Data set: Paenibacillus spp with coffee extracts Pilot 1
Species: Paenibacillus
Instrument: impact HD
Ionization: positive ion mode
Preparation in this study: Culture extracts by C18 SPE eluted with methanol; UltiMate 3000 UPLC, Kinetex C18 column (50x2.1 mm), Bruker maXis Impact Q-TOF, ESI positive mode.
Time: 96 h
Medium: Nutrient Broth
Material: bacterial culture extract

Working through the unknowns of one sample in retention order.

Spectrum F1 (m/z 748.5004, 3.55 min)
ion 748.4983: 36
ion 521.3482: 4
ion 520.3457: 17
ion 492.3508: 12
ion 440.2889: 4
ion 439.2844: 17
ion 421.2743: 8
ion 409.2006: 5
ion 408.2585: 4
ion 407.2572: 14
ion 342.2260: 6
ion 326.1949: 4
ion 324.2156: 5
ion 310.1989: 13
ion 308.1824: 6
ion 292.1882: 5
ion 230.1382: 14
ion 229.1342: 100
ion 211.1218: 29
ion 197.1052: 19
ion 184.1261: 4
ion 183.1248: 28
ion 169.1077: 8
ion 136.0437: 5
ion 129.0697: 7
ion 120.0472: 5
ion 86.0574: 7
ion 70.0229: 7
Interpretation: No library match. Formula: undetermined. Low-mass fragments fit 169.1077 C7H13N4O+.

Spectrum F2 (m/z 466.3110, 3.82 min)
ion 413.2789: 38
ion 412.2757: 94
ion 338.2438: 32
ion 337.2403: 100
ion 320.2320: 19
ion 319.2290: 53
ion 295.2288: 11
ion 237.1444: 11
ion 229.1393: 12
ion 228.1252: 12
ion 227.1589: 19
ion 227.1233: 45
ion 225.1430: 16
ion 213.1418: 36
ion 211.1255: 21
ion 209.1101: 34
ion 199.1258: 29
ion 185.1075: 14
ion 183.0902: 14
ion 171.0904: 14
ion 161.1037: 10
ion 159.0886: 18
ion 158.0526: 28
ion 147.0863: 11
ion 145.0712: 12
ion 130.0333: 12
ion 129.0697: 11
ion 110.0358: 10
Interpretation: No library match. Formula: undetermined.

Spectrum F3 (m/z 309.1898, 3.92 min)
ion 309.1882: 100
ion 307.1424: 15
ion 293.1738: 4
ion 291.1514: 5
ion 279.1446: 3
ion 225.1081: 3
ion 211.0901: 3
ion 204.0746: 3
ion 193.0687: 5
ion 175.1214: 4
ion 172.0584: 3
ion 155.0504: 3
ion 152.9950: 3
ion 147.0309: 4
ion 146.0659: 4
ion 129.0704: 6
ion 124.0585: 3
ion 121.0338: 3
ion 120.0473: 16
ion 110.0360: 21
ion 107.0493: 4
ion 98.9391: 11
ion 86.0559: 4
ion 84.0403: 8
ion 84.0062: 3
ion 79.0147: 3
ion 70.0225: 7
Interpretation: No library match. Formula: undetermined. Low-mass fragments fit 107.0493 C7H7O+.

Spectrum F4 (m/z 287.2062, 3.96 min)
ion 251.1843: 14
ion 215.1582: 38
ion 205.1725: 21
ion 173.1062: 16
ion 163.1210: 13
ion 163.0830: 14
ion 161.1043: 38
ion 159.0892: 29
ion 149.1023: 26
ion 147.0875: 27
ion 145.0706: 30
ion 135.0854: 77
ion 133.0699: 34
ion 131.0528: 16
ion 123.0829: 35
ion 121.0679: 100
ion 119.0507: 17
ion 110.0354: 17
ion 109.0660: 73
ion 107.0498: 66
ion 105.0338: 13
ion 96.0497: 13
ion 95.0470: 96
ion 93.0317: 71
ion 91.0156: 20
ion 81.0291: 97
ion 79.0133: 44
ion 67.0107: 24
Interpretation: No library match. Formula: undetermined. Neutral losses: 2 H2O to 251.1843.

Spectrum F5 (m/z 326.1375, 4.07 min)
ion 324.2056: 3
ion 324.1387: 2
ion 287.1346: 5
ion 285.0964: 2
ion 280.1290: 4
ion 214.0461: 4
ion 213.0435: 15
ion 196.0383: 2
ion 195.0297: 15
ion 194.0556: 6
ion 186.0490: 15
ion 185.0468: 100 (C11H7NO2+•)
ion 168.0363: 8
ion 167.0656: 2
ion 167.0334: 35 (C8H7O4+ (C11H13N lost))
ion 153.0369: 2
ion 141.0683: 3
ion 140.0198: 5
ion 136.0473: 2
ion 130.0319: 5
ion 129.0700: 2
ion 120.0473: 5
ion 115.0511: 3
ion 110.0359: 9
ion 98.9380: 2
ion 86.0590: 3
ion 84.0417: 6
ion 70.0220: 5
Interpretation: Tentative composition C19H20NO4+. This scan alone may not settle the call.

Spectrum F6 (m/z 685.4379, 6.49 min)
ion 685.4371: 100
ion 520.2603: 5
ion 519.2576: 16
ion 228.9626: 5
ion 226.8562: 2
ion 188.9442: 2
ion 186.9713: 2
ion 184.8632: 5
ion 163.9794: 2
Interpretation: The ion is C42H63NaO4P+. Another ion of the same compound would help confirm this.

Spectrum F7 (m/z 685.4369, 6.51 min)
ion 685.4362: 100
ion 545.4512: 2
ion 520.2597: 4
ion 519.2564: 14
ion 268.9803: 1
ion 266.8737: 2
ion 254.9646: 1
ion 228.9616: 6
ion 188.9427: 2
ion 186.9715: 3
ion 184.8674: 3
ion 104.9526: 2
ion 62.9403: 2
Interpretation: Tentative composition C42H63NaO4P+. Another ion of the same compound would help confirm this.

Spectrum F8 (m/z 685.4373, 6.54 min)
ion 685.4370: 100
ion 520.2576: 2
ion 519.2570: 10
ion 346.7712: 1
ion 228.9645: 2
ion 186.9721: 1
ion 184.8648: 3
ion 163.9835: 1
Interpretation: Tentative composition C42H63NaO4P+. Another ion of the same compound would help confirm this.

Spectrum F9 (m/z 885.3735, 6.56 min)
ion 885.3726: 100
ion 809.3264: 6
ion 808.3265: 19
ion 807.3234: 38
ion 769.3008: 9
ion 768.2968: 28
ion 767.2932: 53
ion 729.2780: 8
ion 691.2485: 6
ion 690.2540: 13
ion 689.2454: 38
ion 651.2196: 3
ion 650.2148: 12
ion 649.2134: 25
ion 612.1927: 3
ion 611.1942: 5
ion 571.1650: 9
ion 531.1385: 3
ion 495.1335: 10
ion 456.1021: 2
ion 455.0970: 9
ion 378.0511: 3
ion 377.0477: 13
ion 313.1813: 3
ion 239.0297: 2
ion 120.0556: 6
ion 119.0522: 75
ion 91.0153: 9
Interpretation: Tentative composition C42H61O20+. Another ion of the same compound would help confirm this.

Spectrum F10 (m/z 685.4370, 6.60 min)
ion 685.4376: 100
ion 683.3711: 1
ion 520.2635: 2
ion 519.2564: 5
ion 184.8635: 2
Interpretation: Tentative composition C42H63NaO4P+. Another ion of the same compound would help confirm this.

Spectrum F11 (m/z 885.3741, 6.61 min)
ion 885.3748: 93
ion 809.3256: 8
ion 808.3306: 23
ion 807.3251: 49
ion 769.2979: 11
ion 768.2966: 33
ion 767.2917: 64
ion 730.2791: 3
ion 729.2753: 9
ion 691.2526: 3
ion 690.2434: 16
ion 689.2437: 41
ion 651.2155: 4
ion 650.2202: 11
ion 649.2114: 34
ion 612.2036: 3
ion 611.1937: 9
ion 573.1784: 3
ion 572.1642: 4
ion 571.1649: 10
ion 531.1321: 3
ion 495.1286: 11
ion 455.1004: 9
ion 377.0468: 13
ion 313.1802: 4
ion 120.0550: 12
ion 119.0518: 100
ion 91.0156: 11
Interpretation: Tentative composition C42H61O20+. Another ion of the same compound would help confirm this.

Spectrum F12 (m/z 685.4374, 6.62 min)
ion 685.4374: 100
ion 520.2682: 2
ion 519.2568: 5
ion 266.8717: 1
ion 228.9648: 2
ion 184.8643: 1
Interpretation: Tentative composition C42H63NaO4P+. Another ion of the same compound would help confirm this.

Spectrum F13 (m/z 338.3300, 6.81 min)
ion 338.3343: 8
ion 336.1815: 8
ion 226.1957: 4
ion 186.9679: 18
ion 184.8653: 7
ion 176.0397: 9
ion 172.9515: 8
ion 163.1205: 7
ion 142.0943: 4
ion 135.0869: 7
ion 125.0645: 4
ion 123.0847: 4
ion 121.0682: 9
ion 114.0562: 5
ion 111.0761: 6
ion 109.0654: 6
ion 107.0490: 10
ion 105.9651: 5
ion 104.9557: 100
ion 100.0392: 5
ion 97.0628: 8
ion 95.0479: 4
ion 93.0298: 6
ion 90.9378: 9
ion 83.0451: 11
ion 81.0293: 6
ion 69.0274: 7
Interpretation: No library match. Formula: undetermined. Low-mass fragments fit 109.0654 C7H9O+, 100.0392 C4H6NO2+.

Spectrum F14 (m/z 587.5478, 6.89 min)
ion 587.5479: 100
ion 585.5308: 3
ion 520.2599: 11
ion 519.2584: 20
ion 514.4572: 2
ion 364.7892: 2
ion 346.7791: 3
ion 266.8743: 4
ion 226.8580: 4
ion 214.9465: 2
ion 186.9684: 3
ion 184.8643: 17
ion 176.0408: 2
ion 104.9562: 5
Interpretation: Reads as inorganic or metal-containing ion. This scan alone may not settle the call.

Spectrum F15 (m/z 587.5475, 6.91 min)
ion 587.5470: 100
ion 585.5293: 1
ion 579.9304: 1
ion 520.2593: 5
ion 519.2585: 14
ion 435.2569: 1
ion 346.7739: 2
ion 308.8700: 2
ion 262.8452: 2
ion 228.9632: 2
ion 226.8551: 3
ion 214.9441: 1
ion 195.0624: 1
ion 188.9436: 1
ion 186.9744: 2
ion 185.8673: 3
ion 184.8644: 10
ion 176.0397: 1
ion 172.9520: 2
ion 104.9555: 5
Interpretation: Reads as inorganic or metal-containing ion. This scan alone may not settle the call.

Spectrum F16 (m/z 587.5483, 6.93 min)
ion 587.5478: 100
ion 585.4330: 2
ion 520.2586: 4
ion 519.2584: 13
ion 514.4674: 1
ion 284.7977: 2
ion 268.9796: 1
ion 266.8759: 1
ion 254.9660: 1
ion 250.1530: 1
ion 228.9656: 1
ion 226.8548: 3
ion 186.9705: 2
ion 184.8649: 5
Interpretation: Reads as inorganic or metal-containing ion. This scan alone may not settle the call.

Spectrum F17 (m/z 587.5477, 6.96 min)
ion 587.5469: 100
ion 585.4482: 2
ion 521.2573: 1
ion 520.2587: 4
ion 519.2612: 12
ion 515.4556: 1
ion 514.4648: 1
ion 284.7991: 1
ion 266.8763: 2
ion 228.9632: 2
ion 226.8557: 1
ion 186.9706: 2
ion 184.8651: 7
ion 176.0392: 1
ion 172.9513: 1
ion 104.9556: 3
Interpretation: Reads as inorganic or metal-containing ion. This scan alone may not settle the call.

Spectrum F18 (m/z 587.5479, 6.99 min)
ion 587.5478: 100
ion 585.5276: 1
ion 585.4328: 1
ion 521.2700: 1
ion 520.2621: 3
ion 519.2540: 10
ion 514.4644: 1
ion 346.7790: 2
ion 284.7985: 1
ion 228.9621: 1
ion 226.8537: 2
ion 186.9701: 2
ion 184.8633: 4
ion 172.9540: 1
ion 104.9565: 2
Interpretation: Reads as inorganic or metal-containing ion. This scan alone may not settle the call.

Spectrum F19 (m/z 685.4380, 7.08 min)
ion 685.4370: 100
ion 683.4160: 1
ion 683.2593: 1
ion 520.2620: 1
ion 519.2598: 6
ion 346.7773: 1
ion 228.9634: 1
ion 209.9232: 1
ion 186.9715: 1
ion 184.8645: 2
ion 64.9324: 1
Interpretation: The ion is C42H63NaO4P+. Another ion of the same compound would help confirm this.
